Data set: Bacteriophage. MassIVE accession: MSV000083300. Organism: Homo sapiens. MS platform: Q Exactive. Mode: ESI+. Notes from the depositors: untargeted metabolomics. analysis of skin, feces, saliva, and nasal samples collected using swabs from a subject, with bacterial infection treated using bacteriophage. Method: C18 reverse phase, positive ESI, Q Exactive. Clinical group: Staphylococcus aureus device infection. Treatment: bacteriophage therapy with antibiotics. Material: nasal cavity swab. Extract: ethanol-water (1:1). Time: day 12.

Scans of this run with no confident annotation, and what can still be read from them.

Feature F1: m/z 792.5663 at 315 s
{(57.070) 10 <C4H9+> / (71.086) 21 <C5H11+> / (73.065) 6 <C4H9O+> / (85.101) 21 <C6H13+> / (87.044) 16 <C4H7O2+> / (89.060) 100 <C4H9O2+> / (117.091) 6 <C6H13O2+> / (133.086) 48 <C6H13O3+> / (141.164) 7 <C10H21+> / (177.112) 15 <C8H17O4+>}
Assignment: [M+NH4]+ of C38H78O15; probably CCCCCCCCCCOCCOCCOCCOCCOCCOCCOCCOCCOCCOCCOCCOCCOCCOCCO or a near isomer. Likely class: Organooxygen compounds. (p = 0.70).
Possible structures for C38H78O15 [M+NH4]+ (probability): CCCCCCCCCCOCCOCCOCCOCCOCCOCCOCCOCCOCCOCCOCCOCCOCCOCCO: 0.70 | not listed: 0.30

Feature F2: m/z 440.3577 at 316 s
{(57.070) 11 <C4H9+> / (71.086) 14 <C5H11+> / (85.101) 14 <C6H13+> / (89.060) 100 <C4H9O2+> / (133.086) 57 <C6H13O3+> / (177.112) 17 <C8H17O4+> / (195.123) 4 / (239.149) 3 / (283.175) 30 <C12H27O7+> / (423.332) 5 <C22H47O7+>}
Assignment: [M+NH4]+ of C22H46O7; a weak lead is CCCCCCCCCCOCCOCCOCCOCCOCCOCCO or something close to it. Likely class: Organooxygen compounds. (p = 0.63).
Possible structures for C22H46O7 [M+NH4]+ (probability): CCCCCCCCCCOCCOCCOCCOCCOCCOCCO: 0.63 | CC(C)CCCCCCCOCCOCCOCCOCCOCCOCCO: 0.06 | not listed: 0.31

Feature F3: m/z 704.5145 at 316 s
{(57.070) 11 <C4H9+> / (71.086) 16 <C5H11+> / (73.065) 4 <C4H9O+> / (85.101) 18 <C6H13+> / (87.044) 9 <C4H7O2+> / (89.060) 100 <C4H9O2+> / (117.091) 4 <C6H13O2+> / (133.086) 53 <C6H13O3+> / (141.164) 5 <C10H21+> / (177.112) 13 <C8H17O4+>}
Assignment: [M+NH4]+ of C34H70O13; a weak lead is CCCCCCCCCCOCCOCCOCCOCCOCCOCCOCCOCCOCCOCCOCCOCCO or something close to it. Likely class: Organooxygen compounds. (p = 0.57).
Possible structures for C34H70O13 [M+NH4]+ (probability): CCCCCCCCCCOCCOCCOCCOCCOCCOCCOCCOCCOCCOCCOCCOCCO: 0.57 | not listed: 0.43

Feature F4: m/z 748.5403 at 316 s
{(57.070) 19 <C4H9+> / (71.086) 19 <C5H11+> / (85.101) 23 <C6H13+> / (87.044) 16 <C4H7O2+> / (89.060) 100 <C4H9O2+> / (105.034) 34 <C7H5O+> / (117.091) 12 <C6H13O2+> / (133.086) 59 <C6H13O3+> / (177.113) 11 <C8H17O4+> / (419.175) 9}
Assignment: [M+NH4]+ of C36H74O14; a weak lead is CCCCCCCCCCOCCOCCOCCOCCOCCOCCOCCOCCOCCOCCOCCOCCOCCO or something close to it. Likely class: Organooxygen compounds. (p = 0.58).
Possible structures for C36H74O14 [M+NH4]+ (probability): CCCCCCCCCCOCCOCCOCCOCCOCCOCCOCCOCCOCCOCCOCCOCCOCCO: 0.58 | not listed: 0.42

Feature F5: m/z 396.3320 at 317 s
{(57.070) 21 <C4H9+> / (60.045) 4 / (71.086) 21 <C5H11+> / (85.101) 18 <C6H13+> / (89.060) 100 <C4H9O2+> / (133.086) 67 <C6H13O3+> / (151.096) 5 <C6H15O4+> / (177.113) 8 <C8H17O4+> / (239.149) 49 <C10H23O6+> / (379.307) 10}
Assignment: [M+NH4]+ of C20H42O6; a weak lead is 2-[2-[2-[2-(2-decoxyethoxy)ethoxy]ethoxy]ethoxy]ethanol, CCCCCCCCCCOCCOCCOCCOCCOCCO or something close to it. (p = 0.52).
Possible structures for C20H42O6 [M+NH4]+ (probability): 2-[2-[2-[2-(2-decoxyethoxy)ethoxy]ethoxy]ethoxy]ethanol, CCCCCCCCCCOCCOCCOCCOCCOCCO: 0.52 | CCCCC(C)CCCCOCCOCCOCCOCCOCCO: 0.06 | CCCCCCC(C)CCOCCOCCOCCOCCOCCO: 0.05 | CC(C)CCCCCCCOCCOCCOCCOCCOCCO: 0.04 | CCCCCC(C)CCCOCCOCCOCCOCCOCCO: 0.04 | not listed: 0.29

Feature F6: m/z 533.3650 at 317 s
{(71.916) 5 / (89.060) 5 <C4H9O2+> / (105.033) 100 <C7H5O+> / (106.037) 5 / (163.075) 26 <C10H11O2+> / (197.013) 7 / (316.254) 5 / (362.128) 46 / (503.751) 5 / (533.367) 82 <C26H54NaO9+ (precursor)>}
Assignment: [M+Na]+ of C26H54O9; a weak lead is CCCCCCCCCCOCCOCCOCCOCCOCCOCCOCCOCCO or something close to it. Likely class: Organooxygen compounds. This ion alone may not settle the call. (p = 0.66)

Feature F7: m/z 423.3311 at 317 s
{(57.070) 15 <C4H9+> / (71.086) 16 <C5H11+> / (81.070) 12 <C6H9+> / (85.101) 21 <C6H13+> / (89.060) 100 <C4H9O2+> / (109.101) 10 <C8H13+> / (133.086) 53 <C6H13O3+> / (177.112) 10 <C8H17O4+> / (283.175) 14 <C12H27O7+> / (320.297) 31}
Assignment: [M+H]+ of C22H46O7; a weak lead is CCCCCCCCCCOCCOCCOCCOCCOCCOCCO or something close to it. (p = 0.57).
Possible structures for C22H46O7 [M+H]+ (probability): CCCCCCCCCCOCCOCCOCCOCCOCCOCCO: 0.57 | not listed: 0.43

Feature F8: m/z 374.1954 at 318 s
{(105.033) 21 <C7H5O+> / (154.932) 5 / (163.075) 100 <C10H11O2+> / (172.943) 22 / (190.953) 18 / (351.150) 5 / (369.162) 16}
Assignment: Tentative composition C21H28NO5+. (p = 0.66)
